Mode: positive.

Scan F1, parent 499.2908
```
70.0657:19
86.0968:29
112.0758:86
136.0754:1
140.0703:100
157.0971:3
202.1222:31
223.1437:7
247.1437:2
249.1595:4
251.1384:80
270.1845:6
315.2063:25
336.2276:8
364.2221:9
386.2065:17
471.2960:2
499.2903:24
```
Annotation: Ion C27H39N4O5+, likely [M+H]+ of C27H38N4O5; structure open. Confidence 0.89. Eluted at 381 s.
Assigned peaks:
  499.2903: C27H39N4O5+ (precursor)
  386.2065: C21H28N3O4+
  364.2221: C19H30N3O4+
  336.2276: C18H30N3O3+
  315.2063: C19H27N2O2+
  251.1384: C13H19N2O3+
  249.1595: C14H21N2O2+
  223.1437: C12H19N2O2+
  202.1222: C13H16NO+
  140.0703: C7H10NO2+
  112.0758: C6H10NO+
  86.0968: C5H12N+
  70.0657: C4H8N+
Candidates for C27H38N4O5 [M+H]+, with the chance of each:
  CC(=O)N1CCCC1C(=O)NC1C(=O)NC(CC(C)C)C(=O)NC=Cc2ccc(cc2)OC1C(C)C (in silico): 0.15
  CCC(C)C1NC(=O)C(NC(=O)C2CCCN2C(C)=O)C(C(C)C)Oc2ccc(cc2)C=CNC1=O (in silico): 0.07
  not listed: 0.78

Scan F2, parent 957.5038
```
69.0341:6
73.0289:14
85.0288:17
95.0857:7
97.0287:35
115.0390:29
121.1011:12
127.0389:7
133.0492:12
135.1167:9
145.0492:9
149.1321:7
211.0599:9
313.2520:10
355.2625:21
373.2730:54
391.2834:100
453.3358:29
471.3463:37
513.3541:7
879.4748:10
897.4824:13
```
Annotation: Ion C48H77O19+, likely [M+H]+ of C48H76O19; structure open. Confidence 0.77. Eluted at 375 s.
Assigned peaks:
  897.4824: C46H73O17+ (C2H4O2 lost)
  879.4748: C46H71O16+ (C2H6O3 lost)
  513.3541: C39H45+
  471.3463: C30H47O4+
  453.3358: C30H45O3+
  391.2834: C24H39O4+
  373.2730: C24H37O3+
  355.2625: C24H35O2+
  313.2520: C22H33O+
  211.0599: C10H11O5+
  149.1321: C11H17+
  145.0492: C6H9O4+
  135.1167: C10H15+
  133.0492: C5H9O4+
  127.0389: C6H7O3+
  121.1011: C9H13+
  115.0390: C5H7O3+
  97.0287: C5H5O2+
  95.0857: C7H11+
  85.0288: C4H5O2+
  73.0289: C3H5O2+
  69.0341: C4H5O+

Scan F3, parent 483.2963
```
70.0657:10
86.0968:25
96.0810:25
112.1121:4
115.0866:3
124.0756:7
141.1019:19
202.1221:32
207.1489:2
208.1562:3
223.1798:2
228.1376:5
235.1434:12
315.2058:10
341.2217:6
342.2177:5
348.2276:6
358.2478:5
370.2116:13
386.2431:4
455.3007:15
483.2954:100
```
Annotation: Ion C27H39N4O4+, likely [M+H]+ of C27H38N4O4; structure open. Confidence 0.83. Eluted at 354 s.
Assigned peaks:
  483.2954: C27H39N4O4+ (precursor)
  455.3007: C26H39N4O3+ (CO lost)
  386.2431: C22H32N3O3+ (C5H7NO lost)
  370.2116: C21H28N3O3+
  358.2478: C21H32N3O2+
  348.2276: C19H30N3O3+
  342.2177: C20H28N3O2+
  341.2217: C21H29N2O2+
  315.2058: C19H27N2O2+
  235.1434: C13H19N2O2+
  228.1376: C15H18NO+
  223.1798: C13H23N2O+
  207.1489: C12H19N2O+
  202.1221: C13H16NO+
  141.1019: C7H13N2O+
  124.0756: C7H10NO+
  115.0866: C5H11N2O+
  112.1121: C7H14N+
  96.0810: C6H10N+
  86.0968: C5H12N+
  70.0657: C4H8N+

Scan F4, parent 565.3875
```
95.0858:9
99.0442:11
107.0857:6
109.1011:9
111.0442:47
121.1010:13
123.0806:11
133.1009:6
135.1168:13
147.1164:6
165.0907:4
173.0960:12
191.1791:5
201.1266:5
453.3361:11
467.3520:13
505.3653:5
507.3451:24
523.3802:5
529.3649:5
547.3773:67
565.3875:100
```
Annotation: Ion C36H53O5+, likely [M+H]+ of C36H52O5; structure open. Confidence 0.82. Eluted at 401 s.
Assigned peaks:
  565.3875: C36H53O5+ (precursor)
  547.3773: C36H51O4+ (H2O lost)
  523.3802: C34H51O4+ (C2H2O lost)
  507.3451: C33H47O4+ (C3H6O lost)
  467.3520: C31H47O3+ (C5H6O2 lost)
  453.3361: C30H45O3+
  201.1266: C14H17O+
  191.1791: C14H23+
  173.0960: C12H13O+
  165.0907: C10H13O2+
  147.1164: C11H15+
  135.1168: C10H15+
  133.1009: C10H13+
  123.0806: C8H11O+
  121.1010: C9H13+
  111.0442: C6H7O2+
  109.1011: C8H13+
  107.0857: C8H11+
  99.0442: C5H7O2+
  95.0858: C7H11+

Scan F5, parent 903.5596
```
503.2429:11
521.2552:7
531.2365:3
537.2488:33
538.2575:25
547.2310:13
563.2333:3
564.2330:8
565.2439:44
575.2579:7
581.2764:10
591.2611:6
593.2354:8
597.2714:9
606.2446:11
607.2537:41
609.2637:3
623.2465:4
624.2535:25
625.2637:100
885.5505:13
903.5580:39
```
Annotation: [M+H]+ of C55H74N4O7; a weak lead is C=Cc1c(C)c2cc3nc(c4c5nc(cc6[nH]c(cc1[nH]2)c(C)c6CC)C(C)=C5C(=O)OC4(O)C(=O)OC)C(CCC(=O)OCC=C(C)CCCC(C)CCCC(C)CCCC(C)C)C3C or something close to it. Confidence 0.61. Eluted at 477 s.
Assigned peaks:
  903.5580: C55H75N4O7+ (precursor)
  885.5505: C55H73N4O6+ (H2O lost)
  625.2637: C35H37N4O7+
  607.2537: C35H35N4O6+
  597.2714: C34H37N4O6+
  591.2611: C35H35N4O5+
  581.2764: C34H37N4O5+
  565.2439: C33H33N4O5+
  547.2310: C30H33N3O7+•
  537.2488: C32H33N4O4+
Candidates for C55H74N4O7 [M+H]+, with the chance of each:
  C=Cc1c(C)c2cc3nc(c4c5nc(cc6[nH]c(cc1[nH]2)c(C)c6CC)C(C)=C5C(=O)OC4(O)C(=O)OC)C(CCC(=O)OCC=C(C)CCCC(C)CCCC(C)CCCC(C)C)C3C: 0.61
  not listed: 0.39

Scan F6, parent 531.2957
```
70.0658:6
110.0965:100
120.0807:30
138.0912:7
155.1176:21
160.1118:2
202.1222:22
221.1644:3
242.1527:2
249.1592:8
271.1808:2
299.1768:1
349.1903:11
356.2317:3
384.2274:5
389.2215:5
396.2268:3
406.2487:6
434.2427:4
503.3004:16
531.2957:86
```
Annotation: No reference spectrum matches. Formula: undetermined. Neutral losses: CO to 503.3004. Fragments with one fitting formula: 120.0807 C8H10N+, 110.0965 C7H12N+, 70.0658 C4H8N+. Possible markers: 120.0807 (phenylalanine immonium). Eluted at 425 s.

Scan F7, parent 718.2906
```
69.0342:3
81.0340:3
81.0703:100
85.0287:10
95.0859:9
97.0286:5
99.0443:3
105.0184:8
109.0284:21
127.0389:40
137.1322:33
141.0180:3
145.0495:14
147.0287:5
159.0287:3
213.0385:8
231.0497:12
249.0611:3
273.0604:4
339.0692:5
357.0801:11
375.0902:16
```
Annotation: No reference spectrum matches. Tentative formulas, best first: C32H48NO17+, score 0.85. Top candidate: [M+NH4]+ of C32H44O17. Under C32H48NO17+: assigned ions: 231.0497 C9H11O7+, 213.0385 C9H9O6+, 147.0287 C5H7O5+, 145.0495 C6H9O4+, 137.1322 C10H17+, 127.0389 C6H7O3+, 109.0284 C6H5O2+, 105.0184 C3H5O4+, 97.0286 C5H5O2+, 95.0859 C7H11+, 85.0287 C4H5O2+, 81.0703 C6H9+. Eluted at 360 s.

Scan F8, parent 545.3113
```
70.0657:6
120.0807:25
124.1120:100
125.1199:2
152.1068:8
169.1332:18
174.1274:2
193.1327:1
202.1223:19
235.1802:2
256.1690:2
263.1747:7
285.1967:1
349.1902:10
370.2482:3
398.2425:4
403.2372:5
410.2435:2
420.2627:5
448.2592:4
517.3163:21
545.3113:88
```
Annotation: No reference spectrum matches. Formula: undetermined. Neutral losses: CO to 517.3163. Fragments with one fitting formula: 124.1120 C8H14N+, 120.0807 C8H10N+, 70.0657 C4H8N+. Possible markers: 120.0807 (phenylalanine immonium). Eluted at 451 s.

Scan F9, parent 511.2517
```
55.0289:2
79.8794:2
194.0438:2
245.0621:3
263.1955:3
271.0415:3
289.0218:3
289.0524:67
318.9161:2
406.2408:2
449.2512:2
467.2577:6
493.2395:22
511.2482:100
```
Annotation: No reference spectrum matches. Formula: undetermined. Eluted at 362 s.

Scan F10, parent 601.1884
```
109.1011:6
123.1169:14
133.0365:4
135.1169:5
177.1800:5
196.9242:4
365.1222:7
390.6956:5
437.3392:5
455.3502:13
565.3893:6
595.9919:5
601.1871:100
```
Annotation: Best ion formula, uncertain: C28H34NaO13+. Eluted at 370 s.

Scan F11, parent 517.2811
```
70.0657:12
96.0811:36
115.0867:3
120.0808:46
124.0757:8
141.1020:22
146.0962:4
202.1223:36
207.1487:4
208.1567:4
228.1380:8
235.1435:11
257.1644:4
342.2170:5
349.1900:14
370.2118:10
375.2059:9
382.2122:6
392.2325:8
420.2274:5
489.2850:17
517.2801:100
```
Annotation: Ion C30H37N4O4+, likely [M+H]+ of C30H36N4O4; structure open. Confidence 0.89. Eluted at 359 s.
Assigned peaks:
  517.2801: C30H37N4O4+ (precursor)
  489.2850: C29H37N4O3+ (CO lost)
  420.2274: C25H30N3O3+ (C5H7NO lost)
  392.2325: C24H30N3O2+
  382.2122: C22H28N3O3+
  375.2059: C24H27N2O2+
  370.2118: C21H28N3O3+
  349.1900: C22H25N2O2+
  342.2170: C20H28N3O2+
  257.1644: C16H21N2O+
  235.1435: C13H19N2O2+
  228.1380: C15H18NO+
  207.1487: C12H19N2O+
  202.1223: C13H16NO+
  146.0962: C10H12N+
  141.1020: C7H13N2O+
  124.0757: C7H10NO+
  120.0808: C8H10N+
  115.0867: C5H11N2O+
  96.0811: C6H10N+
  70.0657: C4H8N+

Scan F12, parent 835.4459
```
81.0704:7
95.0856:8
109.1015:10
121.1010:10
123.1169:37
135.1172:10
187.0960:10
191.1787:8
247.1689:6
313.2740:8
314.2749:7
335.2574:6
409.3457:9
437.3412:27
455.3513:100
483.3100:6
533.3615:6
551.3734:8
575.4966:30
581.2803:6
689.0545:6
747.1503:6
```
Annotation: Best ion formula, uncertain: C44H67O15+. Confidence 0.58. Eluted at 413 s.
Assigned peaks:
  581.2803: C26H45O14+
  551.3734: C35H51O5+
  533.3615: C35H49O4+
  483.3100: C30H43O5+
  455.3513: C30H47O3+
  437.3412: C30H45O2+
  409.3457: C29H45O+
  335.2574: C21H35O3+
  313.2740: C19H37O3+
  247.1689: C16H23O2+
  191.1787: C14H23+
  187.0960: C9H15O4+
  135.1172: C10H15+
  123.1169: C9H15+
  121.1010: C9H13+
  109.1015: C8H13+
  95.0856: C7H11+
  81.0704: C6H9+

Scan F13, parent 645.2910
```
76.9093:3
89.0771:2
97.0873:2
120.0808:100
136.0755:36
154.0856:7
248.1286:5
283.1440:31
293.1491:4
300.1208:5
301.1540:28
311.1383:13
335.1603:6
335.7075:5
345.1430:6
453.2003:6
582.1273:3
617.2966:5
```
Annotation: Best ion formula, uncertain: C35H41N4O8+. This scan alone may not settle the call. Confidence 0.73. Eluted at 360 s.
Assigned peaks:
  617.2966: C34H41N4O7+ (CO lost)
  335.1603: C17H23N2O5+
  311.1383: C18H19N2O3+
  301.1540: C17H21N2O3+
  293.1491: C15H21N2O4+
  283.1440: C17H19N2O2+
  248.1286: C14H18NO3+
  154.0856: C8H12NO2+
  136.0755: C8H10NO+
  120.0808: C8H10N+
Candidates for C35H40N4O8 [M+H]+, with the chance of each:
  C=CC1=C(C)C(Cc2[nH]c(C3c4[nH]c(Cc5[nH]c(C=O)c(C)c5CCO)c(C)c4C(=O)C3C(=O)OC)c(CCC(=O)O)c2C)NC1=O: 0.30
  not listed: 0.70

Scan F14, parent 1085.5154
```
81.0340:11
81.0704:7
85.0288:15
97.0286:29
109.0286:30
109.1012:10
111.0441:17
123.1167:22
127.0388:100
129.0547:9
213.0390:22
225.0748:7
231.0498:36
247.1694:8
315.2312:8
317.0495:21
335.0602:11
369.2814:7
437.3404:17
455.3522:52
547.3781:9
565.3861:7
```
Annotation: Ion C53H81O23+, likely [M+H]+ of C53H80O23; structure open. Confidence 0.79. Eluted at 410 s.
Assigned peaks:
  455.3522: C30H47O3+
  437.3404: C30H45O2+
  335.0602: C12H15O11+
  317.0495: C12H13O10+
  315.2312: C21H31O2+
  247.1694: C16H23O2+
  231.0498: C9H11O7+
  225.0748: C11H13O5+
  213.0390: C9H9O6+
  129.0547: C6H9O3+
  127.0388: C6H7O3+
  123.1167: C9H15+
  111.0441: C6H7O2+
  109.1012: C8H13+
  109.0286: C6H5O2+
  97.0286: C5H5O2+
  85.0288: C4H5O2+
  81.0704: C6H9+
  81.0340: C5H5O+

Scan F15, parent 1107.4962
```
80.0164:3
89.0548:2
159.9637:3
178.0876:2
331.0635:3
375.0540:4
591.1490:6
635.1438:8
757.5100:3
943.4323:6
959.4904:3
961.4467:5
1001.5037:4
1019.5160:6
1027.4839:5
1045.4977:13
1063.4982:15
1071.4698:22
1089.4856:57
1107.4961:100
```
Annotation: Ion C53H80NaO23+, likely [M+Na]+ of C53H80O23; structure open. This ion alone may not settle the call. Confidence 0.75. Eluted at 410 s.
Assigned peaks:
  1107.4961: C53H80NaO23+ (precursor)
  1089.4856: C53H78NaO22+ (H2O lost)
  1045.4977: C52H78NaO20+ (CH2O3 lost)
  1027.4839: C52H76NaO19+ (CH4O4 lost)
  1019.5160: C51H80NaO19+ (C2O4 lost)
  961.4467: C49H69O19+
  959.4904: C47H75O20+
  375.0540: C12H16NaO12+
  331.0635: C11H16NaO10+

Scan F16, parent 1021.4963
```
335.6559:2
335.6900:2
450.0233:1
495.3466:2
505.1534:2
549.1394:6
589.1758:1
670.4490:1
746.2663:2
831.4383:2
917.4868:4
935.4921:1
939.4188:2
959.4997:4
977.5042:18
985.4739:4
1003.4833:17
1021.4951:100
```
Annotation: Best ion formula, uncertain: C50H78NaO20+. This scan alone may not settle the call. Confidence 0.82. Eluted at 401 s.
Assigned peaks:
  1021.4951: C50H78NaO20+ (precursor)
  1003.4833: C50H76NaO19+ (H2O lost)
  977.5042: C49H78NaO18+ (CO2 lost)
  959.4997: C49H76NaO17+ (CH2O3 lost)
  746.2663: C33H46O19+•

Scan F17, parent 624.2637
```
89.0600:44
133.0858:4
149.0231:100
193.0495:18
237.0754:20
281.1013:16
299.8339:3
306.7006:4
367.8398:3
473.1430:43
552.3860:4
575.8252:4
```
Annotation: Ion C30H42NO13+, likely [M+NH4]+ of C30H38O13; structure open. Confidence 0.85. Eluted at 368 s.
Assigned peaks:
  281.1013: C14H17O6+
  237.0754: C12H13O5+
  193.0495: C10H9O4+
  149.0231: C8H5O3+
  89.0600: C4H9O2+

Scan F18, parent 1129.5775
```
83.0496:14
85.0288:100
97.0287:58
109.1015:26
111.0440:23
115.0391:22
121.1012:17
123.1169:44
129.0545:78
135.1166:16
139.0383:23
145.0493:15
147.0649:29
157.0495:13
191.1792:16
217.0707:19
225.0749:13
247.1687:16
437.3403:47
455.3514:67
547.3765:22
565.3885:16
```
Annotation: Ion C56H89O23+, likely [M+H]+ of C56H88O23; structure open. Confidence 0.79. Eluted at 371 s.
Assigned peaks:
  455.3514: C30H47O3+
  437.3403: C30H45O2+
  247.1687: C16H23O2+
  225.0749: C11H13O5+
  217.0707: C9H13O6+
  191.1792: C14H23+
  157.0495: C7H9O4+
  147.0649: C6H11O4+
  145.0493: C6H9O4+
  139.0383: C7H7O3+
  135.1166: C10H15+
  129.0545: C6H9O3+
  123.1169: C9H15+
  121.1012: C9H13+
  115.0391: C5H7O3+
  111.0440: C6H7O2+
  109.1015: C8H13+
  97.0287: C5H5O2+
  85.0288: C4H5O2+
  83.0496: C5H7O+

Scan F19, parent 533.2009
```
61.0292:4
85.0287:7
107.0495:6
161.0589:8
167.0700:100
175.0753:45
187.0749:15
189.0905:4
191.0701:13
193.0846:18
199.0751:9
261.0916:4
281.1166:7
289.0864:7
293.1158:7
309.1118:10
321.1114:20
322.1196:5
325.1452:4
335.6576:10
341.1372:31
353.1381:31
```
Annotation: [M+H-H2O]+ of C27H34O12; a weak lead is COc1cc(C2Oc3c(OC)cc(C=CCO)cc3C2COC2OC(CO)C(O)C(O)C2O)cc(OC)c1O or something close to it. Likely class: 2-arylbenzofuran flavonoids. Confidence 0.52. Eluted at 396 s.
Assigned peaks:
  353.1381: C21H21O5+
  341.1372: C20H21O5+
  321.1114: C20H17O4+
  309.1118: C19H17O4+
  289.0864: C19H13O3+
  281.1166: C18H17O3+
  261.0916: C18H13O2+
  199.0751: C13H11O2+
  191.0701: C11H11O3+
  187.0749: C12H11O2+
  175.0753: C11H11O2+
  167.0700: C9H11O3+
  161.0589: C10H9O2+
  107.0495: C7H7O+
  85.0287: C4H5O2+

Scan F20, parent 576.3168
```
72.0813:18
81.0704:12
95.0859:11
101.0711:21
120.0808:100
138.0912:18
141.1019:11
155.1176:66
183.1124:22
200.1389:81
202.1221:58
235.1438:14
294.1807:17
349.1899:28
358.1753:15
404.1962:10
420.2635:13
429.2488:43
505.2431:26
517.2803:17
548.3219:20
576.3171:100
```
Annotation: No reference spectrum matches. Formula: undetermined. Neutral losses: CO to 548.3219. Fragments with one fitting formula: 120.0808 C8H10N+, 101.0711 C4H9N2O+, 95.0859 C7H11+, 81.0704 C6H9+, 72.0813 C4H10N+. Possible markers: 120.0808 (phenylalanine immonium). Eluted at 437 s.

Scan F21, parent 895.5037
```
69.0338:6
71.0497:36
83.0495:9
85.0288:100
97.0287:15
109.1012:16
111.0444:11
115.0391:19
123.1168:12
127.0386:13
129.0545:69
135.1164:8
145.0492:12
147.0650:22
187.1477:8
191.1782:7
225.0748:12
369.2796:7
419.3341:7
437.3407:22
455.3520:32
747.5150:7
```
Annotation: Best ion formula, uncertain: C47H75O16+. Confidence 0.82. Eluted at 388 s.
Assigned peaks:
  455.3520: C30H47O3+
  437.3407: C30H45O2+
  369.2796: C25H37O2+
  225.0748: C11H13O5+
  187.1477: C14H19+
  147.0650: C6H11O4+
  145.0492: C6H9O4+
  135.1164: C10H15+
  129.0545: C6H9O3+
  127.0386: C6H7O3+
  123.1168: C9H15+
  115.0391: C5H7O3+
  111.0444: C6H7O2+
  109.1012: C8H13+
  97.0287: C5H5O2+
  85.0288: C4H5O2+
  83.0495: C5H7O+
  71.0497: C4H7O+
  69.0338: C4H5O+

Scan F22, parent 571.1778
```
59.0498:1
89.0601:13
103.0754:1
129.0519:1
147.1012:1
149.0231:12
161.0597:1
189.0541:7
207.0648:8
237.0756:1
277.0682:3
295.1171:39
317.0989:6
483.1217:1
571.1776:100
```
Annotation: Ion C27H32NaO12+, likely [M+Na]+ of C27H32O12; structure open. Confidence 0.78. Eluted at 381 s.
Assigned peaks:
  571.1776: C27H32NaO12+ (precursor)
  317.0989: C15H18NaO6+
  277.0682: C12H14NaO6+
  207.0648: C11H11O4+
  189.0541: C11H9O3+
  149.0231: C8H5O3+
  89.0601: C4H9O2+

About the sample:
Organism or sample type: Ceanothus americanus
Instrument: Orbitrap Fusion
Study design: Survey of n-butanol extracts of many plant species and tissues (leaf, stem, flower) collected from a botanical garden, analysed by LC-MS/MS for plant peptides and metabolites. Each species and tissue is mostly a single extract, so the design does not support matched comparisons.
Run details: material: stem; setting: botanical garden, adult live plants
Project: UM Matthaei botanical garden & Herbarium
